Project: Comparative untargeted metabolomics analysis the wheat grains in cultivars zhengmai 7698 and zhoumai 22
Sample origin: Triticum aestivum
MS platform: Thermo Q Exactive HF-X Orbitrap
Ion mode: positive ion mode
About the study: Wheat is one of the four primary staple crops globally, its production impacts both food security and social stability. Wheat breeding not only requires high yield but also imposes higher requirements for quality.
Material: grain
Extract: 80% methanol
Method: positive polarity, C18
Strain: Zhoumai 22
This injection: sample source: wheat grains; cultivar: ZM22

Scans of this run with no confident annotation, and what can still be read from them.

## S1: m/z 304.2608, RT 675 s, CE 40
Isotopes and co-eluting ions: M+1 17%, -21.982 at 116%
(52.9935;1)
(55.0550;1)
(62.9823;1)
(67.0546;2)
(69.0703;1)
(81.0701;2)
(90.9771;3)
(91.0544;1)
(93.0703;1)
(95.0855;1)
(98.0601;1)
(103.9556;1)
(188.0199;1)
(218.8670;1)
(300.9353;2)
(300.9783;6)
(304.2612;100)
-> Fragments with one fitting formula: 93.0703 C7H9+, 81.0701 C6H9+, 67.0546 C5H7+.

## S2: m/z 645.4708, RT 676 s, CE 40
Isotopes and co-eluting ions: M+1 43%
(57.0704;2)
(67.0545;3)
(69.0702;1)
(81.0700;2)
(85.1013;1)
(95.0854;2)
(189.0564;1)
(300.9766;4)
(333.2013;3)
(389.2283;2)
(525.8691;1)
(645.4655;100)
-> Fragments with one fitting formula: 95.0854 C7H11+, 67.0545 C5H7+, 57.0704 C4H9+.

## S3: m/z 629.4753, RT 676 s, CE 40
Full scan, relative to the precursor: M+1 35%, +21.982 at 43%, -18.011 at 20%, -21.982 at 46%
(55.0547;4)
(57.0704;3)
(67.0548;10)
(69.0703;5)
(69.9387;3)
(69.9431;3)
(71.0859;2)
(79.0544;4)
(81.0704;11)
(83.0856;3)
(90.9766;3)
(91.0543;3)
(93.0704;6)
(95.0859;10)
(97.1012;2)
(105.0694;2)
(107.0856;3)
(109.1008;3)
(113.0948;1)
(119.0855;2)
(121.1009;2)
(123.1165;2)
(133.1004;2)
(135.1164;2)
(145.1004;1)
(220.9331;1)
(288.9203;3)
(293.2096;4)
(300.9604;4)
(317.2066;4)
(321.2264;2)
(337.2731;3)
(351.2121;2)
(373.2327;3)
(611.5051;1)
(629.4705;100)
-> Fragments with one fitting formula: 95.0859 C7H11+, 81.0704 C6H9+, 67.0548 C5H7+.

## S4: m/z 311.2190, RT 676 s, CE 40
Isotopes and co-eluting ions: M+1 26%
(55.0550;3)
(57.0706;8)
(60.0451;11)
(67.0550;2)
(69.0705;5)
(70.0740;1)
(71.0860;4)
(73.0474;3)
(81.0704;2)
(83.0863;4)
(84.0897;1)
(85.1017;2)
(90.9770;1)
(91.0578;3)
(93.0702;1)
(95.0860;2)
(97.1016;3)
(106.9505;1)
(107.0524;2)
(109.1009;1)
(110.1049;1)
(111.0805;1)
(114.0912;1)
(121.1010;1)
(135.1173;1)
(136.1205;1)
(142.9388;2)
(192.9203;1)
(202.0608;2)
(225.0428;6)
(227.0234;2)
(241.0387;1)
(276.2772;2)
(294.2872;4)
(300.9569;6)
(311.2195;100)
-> Best ion formula, uncertain: C16H32NaO4+. A better scan would help confirm this.

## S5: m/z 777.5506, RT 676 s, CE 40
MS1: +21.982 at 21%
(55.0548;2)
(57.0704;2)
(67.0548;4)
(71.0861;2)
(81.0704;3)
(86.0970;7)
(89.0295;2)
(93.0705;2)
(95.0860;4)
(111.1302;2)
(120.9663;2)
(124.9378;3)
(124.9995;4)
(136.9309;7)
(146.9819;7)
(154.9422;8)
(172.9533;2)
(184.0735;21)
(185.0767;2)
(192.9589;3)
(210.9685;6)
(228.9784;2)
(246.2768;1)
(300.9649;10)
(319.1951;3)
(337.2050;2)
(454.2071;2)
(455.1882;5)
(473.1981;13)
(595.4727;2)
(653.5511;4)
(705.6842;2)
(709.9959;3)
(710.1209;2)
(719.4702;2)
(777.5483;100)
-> Fragments with one fitting formula: 95.0860 C7H11+, 86.0970 C5H12N+, 67.0548 C5H7+.

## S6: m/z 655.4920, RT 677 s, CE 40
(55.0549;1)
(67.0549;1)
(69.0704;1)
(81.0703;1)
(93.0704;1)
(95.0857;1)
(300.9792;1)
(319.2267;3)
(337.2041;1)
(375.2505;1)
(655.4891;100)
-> C39H68NaO6+; most likely C39H68O6 as [M+Na]+. No structure assigned. The spectrum may be mixed.

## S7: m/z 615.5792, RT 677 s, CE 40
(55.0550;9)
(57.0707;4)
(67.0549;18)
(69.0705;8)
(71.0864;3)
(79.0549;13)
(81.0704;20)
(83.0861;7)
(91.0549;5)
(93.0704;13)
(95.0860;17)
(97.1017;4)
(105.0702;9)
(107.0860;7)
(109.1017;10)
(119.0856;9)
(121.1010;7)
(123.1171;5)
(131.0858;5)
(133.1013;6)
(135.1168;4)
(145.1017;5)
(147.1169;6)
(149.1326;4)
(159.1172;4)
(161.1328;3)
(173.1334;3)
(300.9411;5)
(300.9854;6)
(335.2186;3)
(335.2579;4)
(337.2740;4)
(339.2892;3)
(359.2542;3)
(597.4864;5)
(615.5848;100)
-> [M+Na]+ of C38H76N2O2; a weak lead is CCCCCCCCCCCCCCCCCC(=O)NCCNC(=O)CCCCCCCCCCCCCCCCC or something close to it. Another ion of the same compound would help confirm this. The spectrum may be mixed.

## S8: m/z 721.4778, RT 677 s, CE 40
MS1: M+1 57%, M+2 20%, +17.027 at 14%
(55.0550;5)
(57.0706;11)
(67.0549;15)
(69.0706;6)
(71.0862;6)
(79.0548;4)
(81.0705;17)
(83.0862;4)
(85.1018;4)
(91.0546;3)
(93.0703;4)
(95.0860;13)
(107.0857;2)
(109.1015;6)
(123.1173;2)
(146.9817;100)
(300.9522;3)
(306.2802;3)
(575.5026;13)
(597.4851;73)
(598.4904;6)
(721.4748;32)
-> Best ion formula, uncertain: C39H71NaO8P+. Another ion of the same compound would help confirm this.

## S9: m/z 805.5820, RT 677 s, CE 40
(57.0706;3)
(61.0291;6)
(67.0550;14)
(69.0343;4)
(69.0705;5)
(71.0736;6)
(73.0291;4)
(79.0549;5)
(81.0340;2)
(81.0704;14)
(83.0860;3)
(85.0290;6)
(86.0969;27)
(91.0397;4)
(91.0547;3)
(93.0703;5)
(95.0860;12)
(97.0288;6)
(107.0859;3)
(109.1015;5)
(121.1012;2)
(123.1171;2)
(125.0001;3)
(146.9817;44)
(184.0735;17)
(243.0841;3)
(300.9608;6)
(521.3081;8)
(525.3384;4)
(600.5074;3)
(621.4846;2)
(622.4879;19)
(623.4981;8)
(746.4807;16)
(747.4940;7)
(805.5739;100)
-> Fragments with one fitting formula: 86.0969 C5H12N+, 81.0704 C6H9+, 67.0550 C5H7+. The spectrum may be mixed.

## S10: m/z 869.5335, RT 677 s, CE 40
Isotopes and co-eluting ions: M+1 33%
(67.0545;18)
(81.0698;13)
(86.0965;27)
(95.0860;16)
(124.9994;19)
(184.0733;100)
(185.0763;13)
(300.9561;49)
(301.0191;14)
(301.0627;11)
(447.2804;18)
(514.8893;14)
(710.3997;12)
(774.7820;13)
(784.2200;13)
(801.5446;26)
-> Fragments with one fitting formula: 95.0860 C7H11+, 86.0965 C5H12N+, 67.0545 C5H7+.

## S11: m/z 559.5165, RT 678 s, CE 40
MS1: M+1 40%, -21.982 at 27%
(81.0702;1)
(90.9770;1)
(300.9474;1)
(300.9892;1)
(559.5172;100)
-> Likely inorganic or metal-containing ion.

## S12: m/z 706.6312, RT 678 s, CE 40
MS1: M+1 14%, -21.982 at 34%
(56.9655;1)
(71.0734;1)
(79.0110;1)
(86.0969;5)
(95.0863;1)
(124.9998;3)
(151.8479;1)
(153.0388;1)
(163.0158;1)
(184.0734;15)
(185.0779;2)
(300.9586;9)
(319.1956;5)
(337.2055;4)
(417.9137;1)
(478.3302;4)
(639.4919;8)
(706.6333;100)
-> Fragments with one fitting formula: 95.0863 C7H11+, 86.0969 C5H12N+.

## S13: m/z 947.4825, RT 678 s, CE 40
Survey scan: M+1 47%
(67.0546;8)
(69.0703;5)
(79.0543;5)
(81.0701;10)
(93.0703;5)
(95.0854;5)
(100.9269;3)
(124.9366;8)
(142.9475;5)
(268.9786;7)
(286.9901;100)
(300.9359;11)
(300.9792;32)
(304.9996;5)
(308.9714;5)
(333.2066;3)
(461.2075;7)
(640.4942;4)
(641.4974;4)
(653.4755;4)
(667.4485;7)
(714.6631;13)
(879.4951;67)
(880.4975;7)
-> Fragments with one fitting formula: 81.0701 C6H9+, 79.0543 C6H7+, 67.0546 C5H7+.

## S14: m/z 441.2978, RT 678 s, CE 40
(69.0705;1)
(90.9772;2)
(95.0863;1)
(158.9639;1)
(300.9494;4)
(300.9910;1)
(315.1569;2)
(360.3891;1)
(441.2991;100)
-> Best ion formula, uncertain: C26H42NaO4+. The spectrum may be mixed.

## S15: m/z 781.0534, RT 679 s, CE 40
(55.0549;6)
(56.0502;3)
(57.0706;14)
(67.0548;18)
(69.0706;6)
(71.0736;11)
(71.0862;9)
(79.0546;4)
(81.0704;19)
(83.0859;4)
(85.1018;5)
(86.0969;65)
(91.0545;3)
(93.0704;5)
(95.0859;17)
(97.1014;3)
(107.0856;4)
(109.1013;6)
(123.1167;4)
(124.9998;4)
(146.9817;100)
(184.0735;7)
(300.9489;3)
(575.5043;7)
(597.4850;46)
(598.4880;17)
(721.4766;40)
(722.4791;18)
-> Fragments with one fitting formula: 86.0969 C5H12N+, 81.0704 C6H9+, 67.0548 C5H7+. The spectrum may be mixed.
